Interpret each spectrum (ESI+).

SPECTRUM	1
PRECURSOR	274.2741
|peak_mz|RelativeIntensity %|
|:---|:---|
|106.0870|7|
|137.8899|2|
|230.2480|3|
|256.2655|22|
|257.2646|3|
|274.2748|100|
Likely formula C16H35NO2 ([M+H]+, ion C16H36NO2+). Eluted at 4.8 min.

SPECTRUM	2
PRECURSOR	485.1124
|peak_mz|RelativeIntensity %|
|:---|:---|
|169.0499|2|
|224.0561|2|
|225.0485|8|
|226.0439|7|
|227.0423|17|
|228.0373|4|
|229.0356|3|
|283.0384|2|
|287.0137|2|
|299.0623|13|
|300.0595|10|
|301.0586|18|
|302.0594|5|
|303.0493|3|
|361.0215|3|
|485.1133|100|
Ion formula probably C23H21F3N2NaO3S+. Another ion of the same compound would help confirm this. Eluted at 7.1 min.
Peak formulas, by exact mass: 485.1133 C23H21F3N2NaO3S+ precursor; 361.0215 C15H9F3N2NaO2S+; 303.0493 C16H12FO3S+; 229.0356 C13H8FNS+•; 226.0439 C12H7F2NNa+; 169.0499 C6H11F2OS+

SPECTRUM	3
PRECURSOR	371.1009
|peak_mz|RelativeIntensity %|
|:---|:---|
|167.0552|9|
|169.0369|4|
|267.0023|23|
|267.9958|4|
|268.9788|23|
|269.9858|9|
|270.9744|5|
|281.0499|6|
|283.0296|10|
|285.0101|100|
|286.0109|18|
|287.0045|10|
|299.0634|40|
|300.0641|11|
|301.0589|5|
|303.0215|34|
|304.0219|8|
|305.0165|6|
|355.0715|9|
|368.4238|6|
Reads as siloxane background ion. Eluted at 7.6 min.

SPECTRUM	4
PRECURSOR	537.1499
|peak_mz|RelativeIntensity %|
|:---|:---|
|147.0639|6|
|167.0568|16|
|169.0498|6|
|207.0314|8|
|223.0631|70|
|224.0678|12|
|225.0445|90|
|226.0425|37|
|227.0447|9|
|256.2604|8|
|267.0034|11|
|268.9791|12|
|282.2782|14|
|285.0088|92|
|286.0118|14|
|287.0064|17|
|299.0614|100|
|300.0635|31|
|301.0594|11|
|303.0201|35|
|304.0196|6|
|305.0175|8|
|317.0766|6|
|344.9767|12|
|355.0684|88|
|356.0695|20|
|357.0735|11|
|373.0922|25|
Reads as siloxane background ion. Eluted at 7.6 min.

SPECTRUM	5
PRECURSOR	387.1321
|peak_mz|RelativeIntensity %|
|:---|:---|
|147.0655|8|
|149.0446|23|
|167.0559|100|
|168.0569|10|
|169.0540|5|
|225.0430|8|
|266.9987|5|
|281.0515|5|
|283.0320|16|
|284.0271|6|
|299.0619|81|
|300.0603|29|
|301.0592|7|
Reads as siloxane background ion. Eluted at 7.7 min.

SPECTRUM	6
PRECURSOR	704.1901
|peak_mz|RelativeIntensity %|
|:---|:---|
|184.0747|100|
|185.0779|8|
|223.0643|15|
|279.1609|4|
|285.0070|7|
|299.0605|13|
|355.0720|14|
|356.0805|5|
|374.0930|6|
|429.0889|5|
Reads as siloxane background ion. Eluted at 7.8 min.

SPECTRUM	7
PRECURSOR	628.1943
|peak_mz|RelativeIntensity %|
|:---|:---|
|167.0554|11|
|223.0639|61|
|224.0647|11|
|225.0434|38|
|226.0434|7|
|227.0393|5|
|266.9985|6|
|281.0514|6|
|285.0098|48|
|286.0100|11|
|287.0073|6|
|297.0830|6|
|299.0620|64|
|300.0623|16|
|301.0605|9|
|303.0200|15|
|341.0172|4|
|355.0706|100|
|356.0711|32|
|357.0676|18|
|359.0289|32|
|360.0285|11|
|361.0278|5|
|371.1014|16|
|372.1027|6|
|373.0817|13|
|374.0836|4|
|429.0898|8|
Reads as siloxane background ion. Eluted at 8.1 min.

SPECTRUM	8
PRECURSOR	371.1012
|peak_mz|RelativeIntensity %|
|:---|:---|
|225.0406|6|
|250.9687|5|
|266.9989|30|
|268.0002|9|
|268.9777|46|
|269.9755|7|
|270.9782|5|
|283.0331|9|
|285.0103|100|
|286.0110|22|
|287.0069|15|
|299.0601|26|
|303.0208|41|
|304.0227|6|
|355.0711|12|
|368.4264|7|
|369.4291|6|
Reads as siloxane background ion. Eluted at 8.2 min.

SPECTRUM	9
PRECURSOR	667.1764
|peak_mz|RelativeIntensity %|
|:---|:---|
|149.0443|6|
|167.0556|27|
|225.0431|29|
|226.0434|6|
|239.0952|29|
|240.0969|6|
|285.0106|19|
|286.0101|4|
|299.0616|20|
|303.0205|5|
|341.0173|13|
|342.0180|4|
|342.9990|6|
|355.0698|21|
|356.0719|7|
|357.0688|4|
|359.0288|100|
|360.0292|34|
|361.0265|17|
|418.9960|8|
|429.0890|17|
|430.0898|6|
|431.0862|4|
Reads as siloxane background ion. Eluted at 8.5 min.

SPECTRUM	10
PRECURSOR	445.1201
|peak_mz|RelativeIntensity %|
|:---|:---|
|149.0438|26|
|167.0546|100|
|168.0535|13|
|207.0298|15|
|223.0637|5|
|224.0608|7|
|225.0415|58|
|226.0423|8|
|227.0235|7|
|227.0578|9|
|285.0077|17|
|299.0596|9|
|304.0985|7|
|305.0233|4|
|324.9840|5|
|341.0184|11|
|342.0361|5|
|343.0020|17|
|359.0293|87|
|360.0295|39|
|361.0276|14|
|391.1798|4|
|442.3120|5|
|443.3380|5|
Reads as siloxane background ion. Eluted at 8.5 min.

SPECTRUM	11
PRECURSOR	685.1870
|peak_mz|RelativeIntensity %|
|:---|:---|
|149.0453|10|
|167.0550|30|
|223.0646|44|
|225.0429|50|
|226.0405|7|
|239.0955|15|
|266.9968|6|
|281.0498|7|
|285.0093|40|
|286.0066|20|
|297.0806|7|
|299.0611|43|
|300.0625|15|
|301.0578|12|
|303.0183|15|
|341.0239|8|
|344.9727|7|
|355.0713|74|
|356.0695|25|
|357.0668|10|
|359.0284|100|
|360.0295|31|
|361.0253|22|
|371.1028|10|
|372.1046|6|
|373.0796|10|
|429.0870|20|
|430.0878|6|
Reads as siloxane background ion. Eluted at 8.5 min.

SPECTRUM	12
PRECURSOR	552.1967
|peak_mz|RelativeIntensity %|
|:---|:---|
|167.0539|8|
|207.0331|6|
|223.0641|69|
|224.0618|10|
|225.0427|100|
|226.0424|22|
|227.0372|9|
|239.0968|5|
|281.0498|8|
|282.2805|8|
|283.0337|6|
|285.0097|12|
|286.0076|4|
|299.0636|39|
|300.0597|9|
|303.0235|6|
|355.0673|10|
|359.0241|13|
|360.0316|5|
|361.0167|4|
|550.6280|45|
Reads as siloxane background ion. Eluted at 8.7 min.

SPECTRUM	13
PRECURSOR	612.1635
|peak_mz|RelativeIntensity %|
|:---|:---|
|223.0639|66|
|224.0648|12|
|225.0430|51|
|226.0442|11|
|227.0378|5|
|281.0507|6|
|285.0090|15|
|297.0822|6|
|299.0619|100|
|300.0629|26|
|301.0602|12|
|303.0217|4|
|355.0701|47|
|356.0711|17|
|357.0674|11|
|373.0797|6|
Reads as siloxane background ion. Eluted at 8.7 min.

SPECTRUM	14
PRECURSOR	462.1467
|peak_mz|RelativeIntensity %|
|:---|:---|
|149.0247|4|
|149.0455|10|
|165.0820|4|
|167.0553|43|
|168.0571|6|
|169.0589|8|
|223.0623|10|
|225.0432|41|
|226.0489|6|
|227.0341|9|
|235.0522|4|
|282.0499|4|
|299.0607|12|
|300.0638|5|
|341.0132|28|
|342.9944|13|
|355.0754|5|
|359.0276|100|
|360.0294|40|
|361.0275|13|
Reads as siloxane background ion. Eluted at 8.8 min.

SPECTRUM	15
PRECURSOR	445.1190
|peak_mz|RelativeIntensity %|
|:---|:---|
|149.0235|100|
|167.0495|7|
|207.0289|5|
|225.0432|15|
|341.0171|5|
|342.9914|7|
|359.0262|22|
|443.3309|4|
Reads as siloxane background ion. This scan alone may not settle the call. Eluted at 8.8 min.

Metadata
Instrument: maXis
Sample metadata: run type: blank; method: positive ESI, C18, maXis qTOF
Data set: BileAcid - AnimalExtracts 88 positive
Accession: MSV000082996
